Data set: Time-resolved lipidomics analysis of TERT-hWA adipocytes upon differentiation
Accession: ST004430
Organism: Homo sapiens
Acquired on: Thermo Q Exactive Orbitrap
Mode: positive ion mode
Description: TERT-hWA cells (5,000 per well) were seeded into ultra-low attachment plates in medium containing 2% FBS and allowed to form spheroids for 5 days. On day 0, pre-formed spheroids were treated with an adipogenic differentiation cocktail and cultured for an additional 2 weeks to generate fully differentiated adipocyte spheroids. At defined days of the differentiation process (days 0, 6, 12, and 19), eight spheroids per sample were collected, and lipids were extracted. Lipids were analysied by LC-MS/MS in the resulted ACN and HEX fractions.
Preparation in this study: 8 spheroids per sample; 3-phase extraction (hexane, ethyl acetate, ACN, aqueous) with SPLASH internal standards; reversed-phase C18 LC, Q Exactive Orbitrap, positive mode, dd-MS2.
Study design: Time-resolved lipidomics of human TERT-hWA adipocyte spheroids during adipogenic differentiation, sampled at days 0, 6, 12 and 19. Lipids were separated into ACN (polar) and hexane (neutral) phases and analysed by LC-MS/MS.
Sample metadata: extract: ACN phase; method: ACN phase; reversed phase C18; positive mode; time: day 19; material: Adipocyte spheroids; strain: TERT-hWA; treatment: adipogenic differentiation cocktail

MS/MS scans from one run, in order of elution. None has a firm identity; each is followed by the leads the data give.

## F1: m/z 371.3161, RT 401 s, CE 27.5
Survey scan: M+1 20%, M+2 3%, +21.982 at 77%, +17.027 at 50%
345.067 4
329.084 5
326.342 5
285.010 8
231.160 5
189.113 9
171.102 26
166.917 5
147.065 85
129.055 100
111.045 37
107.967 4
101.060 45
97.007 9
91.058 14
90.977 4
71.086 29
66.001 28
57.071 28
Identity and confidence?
[M+H]+ of C22H42O4, probably Di(2-ethylhexyl) adipate, CCCCC(CC)COC(=O)CCCCC(=O)OCC(CC)CCCC. Likely class: Fatty Acyls.
Possible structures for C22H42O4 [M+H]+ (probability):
Di(2-ethylhexyl) adipate, CCCCC(CC)COC(=O)CCCCC(=O)OCC(CC)CCCC: 0.85
none of these: 0.15
Annotated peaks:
231.160: C12H23O4+ loss of C10H20
189.113: C9H17O4+ loss of C13H26
171.102: C9H15O3+
147.065: C6H11O4+
129.055: C6H9O3+
111.045: C6H7O2+
101.060: C5H9O2+
71.086: C5H11+
57.071: C4H9+ (piece *CCCC)

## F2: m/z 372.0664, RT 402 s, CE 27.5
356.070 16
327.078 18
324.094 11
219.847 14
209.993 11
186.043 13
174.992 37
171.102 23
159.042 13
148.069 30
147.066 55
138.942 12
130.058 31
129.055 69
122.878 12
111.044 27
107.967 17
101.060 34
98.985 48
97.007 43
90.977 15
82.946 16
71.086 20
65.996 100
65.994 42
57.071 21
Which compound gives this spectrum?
Small ions: 171.102 C9H15O3+, 147.066 C6H11O4+, 129.055 C6H9O3+, 111.044 C6H7O2+, 101.060 C5H9O2+. No confident formula. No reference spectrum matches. The spectrum may be mixed.

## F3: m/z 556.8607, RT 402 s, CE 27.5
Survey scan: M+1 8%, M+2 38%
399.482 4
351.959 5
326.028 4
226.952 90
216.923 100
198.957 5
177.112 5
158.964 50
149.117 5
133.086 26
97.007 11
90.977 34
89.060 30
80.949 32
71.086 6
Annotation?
Reads as inorganic or metal-containing ion.

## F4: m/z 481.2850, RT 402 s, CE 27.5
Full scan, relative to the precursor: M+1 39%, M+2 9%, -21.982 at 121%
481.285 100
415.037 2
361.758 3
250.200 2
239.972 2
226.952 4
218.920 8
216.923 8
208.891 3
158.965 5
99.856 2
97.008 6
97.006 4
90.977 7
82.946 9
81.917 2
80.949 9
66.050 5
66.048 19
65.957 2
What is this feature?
Best ion formula, uncertain: C28H43NaO3P+. Another ion of the same compound would help confirm this.

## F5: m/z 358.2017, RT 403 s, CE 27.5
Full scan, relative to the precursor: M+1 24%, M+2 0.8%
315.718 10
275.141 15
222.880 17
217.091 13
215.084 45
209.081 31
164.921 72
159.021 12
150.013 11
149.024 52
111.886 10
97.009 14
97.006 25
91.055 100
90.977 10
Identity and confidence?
Best ion formula, uncertain: C21H28NO4+. This scan alone may not settle the call. Some main peaks are unassigned, so the spectrum may be mixed.

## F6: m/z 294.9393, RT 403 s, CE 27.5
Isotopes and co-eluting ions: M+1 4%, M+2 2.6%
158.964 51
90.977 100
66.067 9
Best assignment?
Reads as inorganic or metal-containing ion.

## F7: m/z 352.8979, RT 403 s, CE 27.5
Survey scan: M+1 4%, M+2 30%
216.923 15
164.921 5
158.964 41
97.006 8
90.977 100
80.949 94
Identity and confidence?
Reads as inorganic or metal-containing ion.

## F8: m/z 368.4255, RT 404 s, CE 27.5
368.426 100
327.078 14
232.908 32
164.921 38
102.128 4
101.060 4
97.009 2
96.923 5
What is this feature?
Best ion formula, uncertain: C25H54N+. The spectrum may be mixed.

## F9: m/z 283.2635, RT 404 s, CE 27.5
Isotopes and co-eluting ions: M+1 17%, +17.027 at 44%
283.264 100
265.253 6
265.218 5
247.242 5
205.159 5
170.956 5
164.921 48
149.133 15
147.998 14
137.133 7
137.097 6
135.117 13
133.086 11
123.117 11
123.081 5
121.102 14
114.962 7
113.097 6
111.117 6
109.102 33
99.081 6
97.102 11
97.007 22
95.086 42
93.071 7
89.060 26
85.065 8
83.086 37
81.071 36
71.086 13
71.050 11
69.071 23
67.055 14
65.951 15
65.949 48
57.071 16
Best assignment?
Likely formula C18H34O2 ([M+H]+, ion C18H35O2+).
Annotated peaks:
283.264: precursor
265.253: C18H33O+ loss of H2O
247.242: C18H31+ loss of 2 H2O
149.133: C11H17+ loss of C7H18O2
137.133: C10H17+ loss of C8H18O2
137.097: C9H13O+ loss of C9H22O
135.117: C10H15+ loss of C8H20O2
123.117: C9H15+ loss of C9H20O2
123.081: C8H11O+ loss of C10H24O
121.102: C9H13+ loss of C9H22O2
113.097: C7H13O+ loss of C11H22O
111.117: C8H15+ loss of C10H20O2
109.102: C8H13+ loss of C10H22O2
99.081: C6H11O+ loss of C12H24O
97.102: C7H13+ loss of C11H22O2
95.086: C7H11+ loss of C11H24O2
93.071: C7H9+ loss of C11H26O2
85.065: C5H9O+ loss of C13H26O
83.086: C6H11+
81.071: C6H9+
71.086: C5H11+
71.050: C4H7O+
69.071: C5H9+
67.055: C5H7+
57.071: C4H9+

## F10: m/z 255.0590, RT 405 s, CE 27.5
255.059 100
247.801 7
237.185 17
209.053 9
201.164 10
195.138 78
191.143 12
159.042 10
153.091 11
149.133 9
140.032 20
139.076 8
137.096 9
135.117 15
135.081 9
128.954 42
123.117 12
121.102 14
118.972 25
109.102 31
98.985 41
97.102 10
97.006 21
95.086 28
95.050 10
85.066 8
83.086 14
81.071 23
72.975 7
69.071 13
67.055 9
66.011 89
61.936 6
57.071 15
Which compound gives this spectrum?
No confident formula. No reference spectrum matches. The spectrum may be mixed.

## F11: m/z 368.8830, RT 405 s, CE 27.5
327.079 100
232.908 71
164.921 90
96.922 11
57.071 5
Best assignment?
Reads as inorganic or metal-containing ion. The spectrum may be mixed.

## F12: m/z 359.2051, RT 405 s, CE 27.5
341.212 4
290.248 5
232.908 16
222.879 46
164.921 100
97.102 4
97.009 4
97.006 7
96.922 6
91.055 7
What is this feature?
Best ion formula, uncertain: C21H28NO4+. What was isolated is the M+1 isotope of that ion. The spectrum may be mixed.

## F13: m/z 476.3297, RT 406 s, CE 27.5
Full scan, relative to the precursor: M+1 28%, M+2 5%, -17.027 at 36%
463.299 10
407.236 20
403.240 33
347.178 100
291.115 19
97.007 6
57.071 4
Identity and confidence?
Tentatively bis(2,4-ditert-butylphenyl) hydrogen phosphite, CC(C)(C)c1ccc(OP(O)Oc2ccc(C(C)(C)C)cc2C(C)(C)C)c(C(C)(C)C)c1 (C28H43O3P, [M+NH4]+). Likely class: Benzene and substituted derivatives.
Possible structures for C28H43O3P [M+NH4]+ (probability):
bis(2,4-ditert-butylphenyl) hydrogen phosphite, CC(C)(C)c1ccc(OP(O)Oc2ccc(C(C)(C)C)cc2C(C)(C)C)c(C(C)(C)C)c1: 0.56
none of these: 0.44
Annotated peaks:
403.240: C24H36O3P+ loss of C4H11N
347.178: C20H28O3P+ loss of C8H19N
291.115: C16H20O3P+ loss of C12H27N
57.071: C4H9+

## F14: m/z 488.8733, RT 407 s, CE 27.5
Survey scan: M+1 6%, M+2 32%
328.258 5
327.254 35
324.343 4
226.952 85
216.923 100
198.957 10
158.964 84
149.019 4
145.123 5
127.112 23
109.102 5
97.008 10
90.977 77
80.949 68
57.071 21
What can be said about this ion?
Reads as inorganic or metal-containing ion.

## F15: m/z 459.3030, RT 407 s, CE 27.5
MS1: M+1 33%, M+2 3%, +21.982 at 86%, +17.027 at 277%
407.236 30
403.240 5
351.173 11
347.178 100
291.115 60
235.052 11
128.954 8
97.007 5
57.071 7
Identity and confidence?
Tentatively bis(2,4-ditert-butylphenyl) hydrogen phosphite, CC(C)(C)c1ccc(OP(O)Oc2ccc(C(C)(C)C)cc2C(C)(C)C)c(C(C)(C)C)c1 (C28H43O3P, [M+H]+). Likely class: Benzene and substituted derivatives.
Possible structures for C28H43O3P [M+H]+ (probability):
bis(2,4-ditert-butylphenyl) hydrogen phosphite, CC(C)(C)c1ccc(OP(O)Oc2ccc(C(C)(C)C)cc2C(C)(C)C)c(C(C)(C)C)c1: 0.60
none of these: 0.40
Annotated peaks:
403.240: C24H36O3P+ loss of C4H8
347.178: C20H28O3P+ loss of C8H16
291.115: C16H20O3P+ loss of C12H24
235.052: C12H12O3P+
57.071: C4H9+

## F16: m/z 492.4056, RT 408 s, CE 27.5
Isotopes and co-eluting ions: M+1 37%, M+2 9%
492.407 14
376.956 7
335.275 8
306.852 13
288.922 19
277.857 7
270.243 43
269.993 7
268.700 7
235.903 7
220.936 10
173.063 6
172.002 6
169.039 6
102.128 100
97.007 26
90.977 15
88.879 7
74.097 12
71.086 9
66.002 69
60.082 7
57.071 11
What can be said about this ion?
Best ion formula, uncertain: C30H54NO4+. Likely class: Benzene and substituted derivatives.
Annotated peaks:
492.407: precursor
270.243: C16H32NO2+
71.086: C5H11+
57.071: C4H9+
